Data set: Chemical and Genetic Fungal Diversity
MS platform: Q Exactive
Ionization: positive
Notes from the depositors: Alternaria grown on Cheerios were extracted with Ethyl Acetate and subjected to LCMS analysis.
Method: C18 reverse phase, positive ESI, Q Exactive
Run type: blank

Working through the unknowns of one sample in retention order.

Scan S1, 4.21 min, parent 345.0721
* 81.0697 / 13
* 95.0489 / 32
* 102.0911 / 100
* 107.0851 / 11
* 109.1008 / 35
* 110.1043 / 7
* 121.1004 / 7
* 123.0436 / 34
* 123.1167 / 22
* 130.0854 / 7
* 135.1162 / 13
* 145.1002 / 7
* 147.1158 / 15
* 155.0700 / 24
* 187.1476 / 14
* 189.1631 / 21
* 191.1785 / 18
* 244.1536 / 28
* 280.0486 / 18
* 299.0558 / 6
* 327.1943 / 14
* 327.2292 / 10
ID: Formula candidates: C11H18N2NaO7S+ (62% of fragment height). By mass alone: 155.0700 C8H11O3+, 135.1162 C10H15+, 130.0854 C6H12NO2+, 123.1167 C9H15+, 123.0436 C7H7O2+, 121.1004 C9H13+, 109.1008 C8H13+, 107.0851 C8H11+, 102.0911 C5H12NO+, 95.0489 C6H7O+, 81.0697 C6H9+.

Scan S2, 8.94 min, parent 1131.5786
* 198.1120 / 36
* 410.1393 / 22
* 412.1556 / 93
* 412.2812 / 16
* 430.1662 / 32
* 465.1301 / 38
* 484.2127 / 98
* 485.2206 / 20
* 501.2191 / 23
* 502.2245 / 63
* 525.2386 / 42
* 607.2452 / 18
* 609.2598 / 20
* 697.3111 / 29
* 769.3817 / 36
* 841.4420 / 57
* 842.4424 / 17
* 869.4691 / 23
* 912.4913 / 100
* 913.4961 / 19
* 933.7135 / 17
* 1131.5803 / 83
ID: No confident match or formula.

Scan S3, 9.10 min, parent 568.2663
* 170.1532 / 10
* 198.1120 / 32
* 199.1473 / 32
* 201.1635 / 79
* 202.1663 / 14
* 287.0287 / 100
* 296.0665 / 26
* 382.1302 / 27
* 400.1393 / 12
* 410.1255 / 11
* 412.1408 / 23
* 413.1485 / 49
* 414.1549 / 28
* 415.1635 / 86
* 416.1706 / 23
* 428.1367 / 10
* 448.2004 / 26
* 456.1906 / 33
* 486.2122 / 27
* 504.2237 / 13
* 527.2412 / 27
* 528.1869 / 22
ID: By mass alone: 170.1532 C10H20NO+.

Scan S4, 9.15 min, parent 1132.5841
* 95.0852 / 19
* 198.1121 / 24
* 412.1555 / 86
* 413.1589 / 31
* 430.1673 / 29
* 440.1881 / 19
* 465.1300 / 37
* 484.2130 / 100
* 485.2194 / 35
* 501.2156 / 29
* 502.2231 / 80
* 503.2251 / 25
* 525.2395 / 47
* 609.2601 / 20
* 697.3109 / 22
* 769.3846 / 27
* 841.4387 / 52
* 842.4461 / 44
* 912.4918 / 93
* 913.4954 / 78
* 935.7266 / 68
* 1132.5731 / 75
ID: By mass alone: 95.0852 C7H11+.

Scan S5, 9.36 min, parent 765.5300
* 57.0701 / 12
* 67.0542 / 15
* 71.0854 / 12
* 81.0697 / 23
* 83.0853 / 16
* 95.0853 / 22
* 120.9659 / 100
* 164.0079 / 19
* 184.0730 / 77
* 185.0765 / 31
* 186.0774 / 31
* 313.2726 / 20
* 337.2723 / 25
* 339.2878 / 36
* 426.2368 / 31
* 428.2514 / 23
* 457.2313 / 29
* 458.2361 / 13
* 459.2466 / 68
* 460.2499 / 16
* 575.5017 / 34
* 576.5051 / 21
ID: By mass alone: 95.0853 C7H11+, 83.0853 C6H11+, 81.0697 C6H9+, 71.0854 C5H11+, 67.0542 C5H7+, 57.0701 C4H9+.

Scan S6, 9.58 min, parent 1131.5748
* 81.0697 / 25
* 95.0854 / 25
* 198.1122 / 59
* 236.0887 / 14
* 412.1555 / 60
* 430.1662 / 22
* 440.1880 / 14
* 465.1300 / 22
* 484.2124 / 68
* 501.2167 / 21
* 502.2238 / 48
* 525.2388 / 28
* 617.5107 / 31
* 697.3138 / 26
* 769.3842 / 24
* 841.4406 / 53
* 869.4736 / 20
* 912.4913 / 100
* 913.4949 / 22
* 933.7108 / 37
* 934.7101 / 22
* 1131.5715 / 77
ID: By mass alone: 95.0854 C7H11+, 81.0697 C6H9+.

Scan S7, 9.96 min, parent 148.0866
* 64.9271 / 8
* 66.0338 / 9 <C4H4N+ loss of C4H6N2>
* 67.0290 / 33 <C3H3N2+ loss of C5H7N>
* 105.0697 / 21
* 107.0602 / 30 <C6H7N2+ loss of C2H3N>
* 108.0554 / 3 <C5H6N3+ loss of C3H4>
* 108.0676 / 10 <C6H8N2+•>
* 112.1012 / 2
* 119.0489 / 2
* 121.0758 / 3 <C7H9N2+ loss of HCN>
* 122.0708 / 22 <C6H8N3+ loss of C2H2>
* 123.9641 / 25
* 124.9678 / 12
* 140.0812 / 7
* 140.1821 / 2
* 148.0862 / 100 <C8H10N3+ (precursor)>
ID: Tentative composition C8H10N3+. Confidence 0.71.
